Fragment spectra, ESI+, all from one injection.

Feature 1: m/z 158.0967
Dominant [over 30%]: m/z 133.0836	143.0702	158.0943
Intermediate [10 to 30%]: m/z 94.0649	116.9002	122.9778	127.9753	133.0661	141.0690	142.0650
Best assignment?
Mass differences fit NH3 to 141.0690. RT 22.5 min. CE 15.

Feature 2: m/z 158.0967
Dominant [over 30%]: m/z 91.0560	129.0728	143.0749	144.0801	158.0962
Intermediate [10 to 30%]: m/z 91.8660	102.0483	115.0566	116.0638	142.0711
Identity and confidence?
Ion formula probably C11H12N+. Some main peaks are unassigned, so the spectrum may be mixed. RT 22.5 min. CE 15.

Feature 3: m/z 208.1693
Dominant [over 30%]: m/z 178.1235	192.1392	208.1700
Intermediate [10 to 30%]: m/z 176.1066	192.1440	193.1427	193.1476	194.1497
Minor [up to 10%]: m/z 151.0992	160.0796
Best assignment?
Ion formula probably C13H22NO+. RT 22.5 min. CE 15.
Assigned peaks: 208.1700: precursor; 192.1392: C12H18NO+ loss of CH4; 178.1235: C11H16NO+ loss of C2H6
Ranked candidates for C13H21NO [M+H]+: CC(C)(C)c1ccc(O)c(C(C)(C)C)n1 (in silico) 0.14; none of these 0.86

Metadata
Mass spectrometer: Waters SYNAPT G2-S
